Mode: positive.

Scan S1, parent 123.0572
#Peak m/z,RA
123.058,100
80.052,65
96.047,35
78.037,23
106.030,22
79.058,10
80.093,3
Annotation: The ion is C6H7N2O+. A better scan would help confirm this. tR 2.8 min.

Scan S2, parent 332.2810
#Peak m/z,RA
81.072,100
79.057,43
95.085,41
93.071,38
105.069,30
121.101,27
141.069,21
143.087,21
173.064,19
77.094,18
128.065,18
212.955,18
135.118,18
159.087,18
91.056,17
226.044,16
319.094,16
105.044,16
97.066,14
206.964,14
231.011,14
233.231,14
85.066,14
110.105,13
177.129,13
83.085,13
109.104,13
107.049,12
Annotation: Tentative composition C18H38NO4+. A better scan would help confirm this. tR 2.8 min.
Peak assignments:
79.057 = C6H7+
81.072 = C6H9+
83.085 = C6H11+
85.066 = C5H9O+
91.056 = C7H7+
93.071 = C7H9+
95.085 = C7H11+
97.066 = C6H9O+
105.069 = C8H9+
107.049 = C7H7O+
109.104 = C8H13+
121.101 = C9H13+
135.118 = C10H15+
143.087 = C11H11+
177.129 = C12H17O+
233.231 = C17H29+ loss of CH9NO4

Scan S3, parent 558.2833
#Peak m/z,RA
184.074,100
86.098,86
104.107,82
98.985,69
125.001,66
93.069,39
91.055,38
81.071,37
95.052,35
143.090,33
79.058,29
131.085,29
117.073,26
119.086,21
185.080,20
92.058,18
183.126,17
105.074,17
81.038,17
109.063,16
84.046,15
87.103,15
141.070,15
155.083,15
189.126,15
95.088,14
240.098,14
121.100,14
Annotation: Small ions: 104.107 C5H14NO+, 95.088 C7H11+, 95.052 C6H7O+, 86.098 C5H12N+, 84.046 C4H6NO+, 81.071 C6H9+. No formula scored well. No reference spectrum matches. tR 2.8 min.

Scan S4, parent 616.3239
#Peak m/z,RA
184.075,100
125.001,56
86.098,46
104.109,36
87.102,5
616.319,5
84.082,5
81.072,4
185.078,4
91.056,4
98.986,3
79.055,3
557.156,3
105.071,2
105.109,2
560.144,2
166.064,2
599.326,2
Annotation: Tentatively the lipid LPC 22:6;O3 (C30H50NO10P, [M+H]+). tR 2.8 min.
Peak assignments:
81.072 = C6H9+
84.082 = C5H10N+
86.098 = C5H12N+
104.109 = C5H14NO+
125.001 = C2H6O4P+
184.075 = C5H15NO4P+

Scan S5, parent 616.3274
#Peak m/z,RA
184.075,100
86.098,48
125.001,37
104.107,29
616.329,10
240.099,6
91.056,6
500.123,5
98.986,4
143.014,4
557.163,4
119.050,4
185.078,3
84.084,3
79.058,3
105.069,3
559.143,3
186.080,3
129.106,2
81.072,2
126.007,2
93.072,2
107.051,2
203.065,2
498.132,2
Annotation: Ion C30H51NO10P+, likely [M+H]+ of C30H50NO10P; structure open. Likely class: Glycerophospholipids. tR 2.8 min.
Candidates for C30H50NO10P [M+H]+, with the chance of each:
CCCCCC(O)C=CC1C(=O)C=CC1CC=CCCCC(=O)OC(COC(C)=O)COP(=O)([O-])OCC[N+](C)(C)C: 0.06
CCCCCC(O)C=CC1C(=O)C=CC1CC=CCCCC(=O)OCC(COP(=O)([O-])OCC[N+](C)(C)C)OC(C)=O: 0.06
other: 0.88
Peak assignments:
86.098 = C5H12N+
91.056 = C7H7+
98.986 = H4O4P+
104.107 = C5H14NO+
125.001 = C2H6O4P+
184.075 = C5H15NO4P+
616.329 = C30H51NO10P+ precursor

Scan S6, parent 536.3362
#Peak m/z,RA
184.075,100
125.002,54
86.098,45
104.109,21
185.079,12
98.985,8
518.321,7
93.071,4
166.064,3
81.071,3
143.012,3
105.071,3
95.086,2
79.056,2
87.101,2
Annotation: Ion C26H51NO8P+, likely [M+H]+ of C26H50NO8P; structure open. tR 2.9 min.
Peak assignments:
86.098 = C5H12N+
98.985 = H4O4P+
104.109 = C5H14NO+
125.002 = C2H6O4P+
184.075 = C5H15NO4P+

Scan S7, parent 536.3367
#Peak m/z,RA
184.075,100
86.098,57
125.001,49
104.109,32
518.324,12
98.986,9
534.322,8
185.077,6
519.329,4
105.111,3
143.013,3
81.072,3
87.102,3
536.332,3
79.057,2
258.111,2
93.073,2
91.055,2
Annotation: Ion C26H51NO8P+, likely [M+H]+ of C26H50NO8P; structure open. tR 2.9 min.
Peak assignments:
86.098 = C5H12N+
98.986 = H4O4P+
104.109 = C5H14NO+
125.001 = C2H6O4P+
518.324 = C26H49NO7P+ loss of H2O

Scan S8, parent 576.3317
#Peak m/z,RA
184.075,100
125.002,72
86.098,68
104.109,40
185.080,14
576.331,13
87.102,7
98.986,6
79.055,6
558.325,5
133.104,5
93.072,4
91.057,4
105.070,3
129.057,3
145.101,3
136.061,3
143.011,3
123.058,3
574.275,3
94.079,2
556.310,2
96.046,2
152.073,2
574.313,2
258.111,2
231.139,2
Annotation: Ion C28H51NO9P+, likely [M+H]+ of C28H50NO9P; structure open. Likely class: Glycerophospholipids. tR 2.9 min.
Peak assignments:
79.055 = C6H7+
86.098 = C5H12N+
93.072 = C7H9+
98.986 = H4O4P+
104.109 = C5H14NO+
125.002 = C2H6O4P+
133.104 = C10H13+
184.075 = C5H15NO4P+
558.325 = C28H49NO8P+ loss of H2O
576.331 = C28H51NO9P+ precursor

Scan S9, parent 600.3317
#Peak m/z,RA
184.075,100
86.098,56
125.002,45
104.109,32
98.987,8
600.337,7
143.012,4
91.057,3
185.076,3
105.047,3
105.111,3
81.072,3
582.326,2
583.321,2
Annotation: Ion C30H51NO9P+, likely [M+H]+ of C30H50NO9P; structure open. tR 2.9 min.
Peak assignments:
86.098 = C5H12N+
98.987 = H4O4P+
104.109 = C5H14NO+
125.002 = C2H6O4P+
184.075 = C5H15NO4P+
600.337 = C30H51NO9P+ precursor

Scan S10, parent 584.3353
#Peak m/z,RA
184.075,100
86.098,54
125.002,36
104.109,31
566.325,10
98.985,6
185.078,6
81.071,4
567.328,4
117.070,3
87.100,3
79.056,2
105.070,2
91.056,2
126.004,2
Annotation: Tentatively the lipid LPC 22:6;O (C30H50NO8P, [M+H]+). tR 2.9 min.
Peak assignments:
81.071 = C6H9+
86.098 = C5H12N+
98.985 = H4O4P+
104.109 = C5H14NO+
125.002 = C2H6O4P+
184.075 = C5H15NO4P+
566.325 = C30H49NO7P+ loss of H2O

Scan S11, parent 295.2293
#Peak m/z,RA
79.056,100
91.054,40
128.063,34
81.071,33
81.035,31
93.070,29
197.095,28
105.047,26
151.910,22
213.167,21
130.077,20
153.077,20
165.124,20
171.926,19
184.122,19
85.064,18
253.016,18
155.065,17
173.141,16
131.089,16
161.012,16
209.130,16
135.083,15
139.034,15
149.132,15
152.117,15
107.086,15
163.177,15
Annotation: Tentative composition C18H31O3+. tR 2.9 min.
Peak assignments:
79.056 = C6H7+
81.035 = C5H5O+
81.071 = C6H9+
85.064 = C5H9O+
91.054 = C7H7+
93.070 = C7H9+
107.086 = C8H11+
135.083 = C9H11O+
149.132 = C11H17+
213.167 = C16H21+ loss of C2H10O3

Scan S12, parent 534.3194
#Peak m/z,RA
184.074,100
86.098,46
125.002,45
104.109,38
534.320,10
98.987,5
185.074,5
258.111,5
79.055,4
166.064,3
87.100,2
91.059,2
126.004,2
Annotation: Tentatively the lipid PC 18:2 (C26H48NO8P, [M+H]+). tR 3.0 min.
Peak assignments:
86.098 = C5H12N+
104.109 = C5H14NO+
125.002 = C2H6O4P+
184.074 = C5H15NO4P+
258.111 = C8H21NO6P+
534.320 = C26H49NO8P+ precursor

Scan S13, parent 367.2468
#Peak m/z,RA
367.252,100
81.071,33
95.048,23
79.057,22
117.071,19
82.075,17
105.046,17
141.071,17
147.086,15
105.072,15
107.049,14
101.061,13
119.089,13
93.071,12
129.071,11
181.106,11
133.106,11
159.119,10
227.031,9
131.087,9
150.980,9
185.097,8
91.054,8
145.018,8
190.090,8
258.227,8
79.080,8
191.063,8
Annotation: Likely the lipid FA 18:1;O3 methyl ester (C19H36O5, [M+Na]+). This ion alone may not settle the call. tR 3.0 min.
Peak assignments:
79.057 = C6H7+
81.071 = C6H9+
93.071 = C7H9+
101.061 = C5H9O2+
105.072 = C8H9+
117.071 = C9H9+
129.071 = C10H9+
131.087 = C10H11+
141.071 = C11H9+
159.119 = C12H15+
367.252 = C19H36NaO5+ precursor

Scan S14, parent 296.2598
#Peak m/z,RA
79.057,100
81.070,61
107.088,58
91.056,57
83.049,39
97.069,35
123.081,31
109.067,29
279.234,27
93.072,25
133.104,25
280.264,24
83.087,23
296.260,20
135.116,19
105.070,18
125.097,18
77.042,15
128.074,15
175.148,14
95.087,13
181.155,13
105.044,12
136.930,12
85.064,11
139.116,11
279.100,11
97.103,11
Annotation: Tentative composition C18H34NO2+. tR 3.0 min.
Peak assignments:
79.057 = C6H7+
81.070 = C6H9+
83.049 = C5H7O+
83.087 = C6H11+
85.064 = C5H9O+
91.056 = C7H7+
93.072 = C7H9+
95.087 = C7H11+
97.103 = C7H13+
105.070 = C8H9+
107.088 = C8H11+
109.067 = C7H9O+
123.081 = C8H11O+
125.097 = C8H13O+
279.234 = C18H31O2+ loss of NH3
296.260 = C18H34NO2+ precursor

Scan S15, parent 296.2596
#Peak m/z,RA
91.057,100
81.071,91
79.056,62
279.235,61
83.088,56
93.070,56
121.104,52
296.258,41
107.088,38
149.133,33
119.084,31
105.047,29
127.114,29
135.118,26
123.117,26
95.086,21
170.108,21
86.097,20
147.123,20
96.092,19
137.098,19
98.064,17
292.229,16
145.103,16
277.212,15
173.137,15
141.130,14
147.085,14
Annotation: Tentative composition C18H34NO2+. tR 3.0 min.
Peak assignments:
79.056 = C6H7+
81.071 = C6H9+
83.088 = C6H11+
86.097 = C5H12N+
91.057 = C7H7+
93.070 = C7H9+
95.086 = C7H11+
107.088 = C8H11+
121.104 = C9H13+
123.117 = C9H15+
127.114 = C8H15O+
135.118 = C10H15+
137.098 = C9H13O+
141.130 = C9H17O+
145.103 = C11H13+
149.133 = C11H17+
279.235 = C18H31O2+ loss of NH3
296.258 = C18H34NO2+ precursor

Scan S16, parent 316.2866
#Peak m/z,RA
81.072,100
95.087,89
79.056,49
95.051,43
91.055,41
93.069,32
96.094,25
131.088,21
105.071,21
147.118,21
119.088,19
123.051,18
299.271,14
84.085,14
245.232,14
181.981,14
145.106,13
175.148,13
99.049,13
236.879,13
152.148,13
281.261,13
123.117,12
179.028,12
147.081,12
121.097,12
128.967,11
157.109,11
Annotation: The ion is C18H38NO3+. A better scan would help confirm this. tR 3.1 min.
Peak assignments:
79.056 = C6H7+
81.072 = C6H9+
91.055 = C7H7+
93.069 = C7H9+
95.051 = C6H7O+
95.087 = C7H11+
105.071 = C8H9+
119.088 = C9H11+
123.117 = C9H15+
131.088 = C10H11+
147.118 = C11H15+

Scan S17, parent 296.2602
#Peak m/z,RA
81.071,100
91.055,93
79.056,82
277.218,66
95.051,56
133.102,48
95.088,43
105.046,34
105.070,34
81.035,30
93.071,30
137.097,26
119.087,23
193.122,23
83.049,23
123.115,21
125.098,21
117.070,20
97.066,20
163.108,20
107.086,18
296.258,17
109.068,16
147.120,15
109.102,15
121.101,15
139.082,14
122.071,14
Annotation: Tentative composition C18H34NO2+. tR 3.1 min.
Peak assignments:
79.056 = C6H7+
81.035 = C5H5O+
81.071 = C6H9+
83.049 = C5H7O+
91.055 = C7H7+
93.071 = C7H9+
95.051 = C6H7O+
95.088 = C7H11+
97.066 = C6H9O+
105.070 = C8H9+
107.086 = C8H11+
109.102 = C8H13+
117.070 = C9H9+
119.087 = C9H11+
121.101 = C9H13+
125.098 = C8H13O+
133.102 = C10H13+
137.097 = C9H13O+
296.258 = C18H34NO2+ precursor

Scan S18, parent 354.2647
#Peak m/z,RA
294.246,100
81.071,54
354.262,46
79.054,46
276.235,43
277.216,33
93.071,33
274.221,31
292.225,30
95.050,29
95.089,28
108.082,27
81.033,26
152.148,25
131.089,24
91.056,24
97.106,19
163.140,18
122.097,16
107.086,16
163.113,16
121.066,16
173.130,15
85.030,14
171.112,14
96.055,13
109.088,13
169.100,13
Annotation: Ion C20H36NO4+, likely [M+H]+ of C20H35NO4; structure open. A better scan would help confirm this. tR 3.1 min.
Candidates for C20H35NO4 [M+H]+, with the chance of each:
CC1C(O)CCC2CC(CCCCCCCC(O)CC(=O)O)C=CN21: 0.15
other: 0.85
Peak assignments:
79.054 = C6H7+
81.033 = C5H5O+
81.071 = C6H9+
85.030 = C4H5O2+
91.056 = C7H7+
93.071 = C7H9+
95.050 = C6H7O+
107.086 = C8H11+
108.082 = C7H10N+
121.066 = C8H9O+
122.097 = C8H12N+
131.089 = C10H11+
163.113 = C11H15O+
274.221 = C18H28NO+ loss of C2H8O3
276.235 = C18H30NO+ loss of C2H6O3
277.216 = C18H29O2+ loss of C2H7NO2
294.246 = C18H32NO2+ loss of C2H4O2

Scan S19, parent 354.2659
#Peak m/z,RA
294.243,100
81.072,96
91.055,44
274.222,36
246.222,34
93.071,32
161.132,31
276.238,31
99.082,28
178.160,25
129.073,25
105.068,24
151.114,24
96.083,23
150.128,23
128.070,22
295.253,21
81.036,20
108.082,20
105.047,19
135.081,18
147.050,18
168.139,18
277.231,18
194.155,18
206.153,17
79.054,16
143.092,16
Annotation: Ion C20H36NO4+, likely [M+H]+ of C20H35NO4; structure open. tR 3.1 min.
Candidates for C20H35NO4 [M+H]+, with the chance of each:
CC1C(O)CCC2CC(CCCCCCCC(O)CC(=O)O)C=CN21: 0.17
other: 0.83
Peak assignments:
79.054 = C6H7+
81.072 = C6H9+
91.055 = C7H7+
93.071 = C7H9+
96.083 = C6H10N+
99.082 = C6H11O+
108.082 = C7H10N+
128.070 = C6H10NO2+
135.081 = C9H11O+
150.128 = C10H16N+
151.114 = C10H15O+
161.132 = C12H17+
168.139 = C10H18NO+
178.160 = C12H20N+
194.155 = C12H20NO+
246.222 = C17H28N+
274.222 = C18H28NO+ loss of C2H8O3
276.238 = C18H30NO+ loss of C2H6O3
294.243 = C18H32NO2+ loss of C2H4O2

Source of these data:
Organism or sample type: Mus musculus
Instrument: maXis
Health: uninfected control
Material: heart tissue
Project: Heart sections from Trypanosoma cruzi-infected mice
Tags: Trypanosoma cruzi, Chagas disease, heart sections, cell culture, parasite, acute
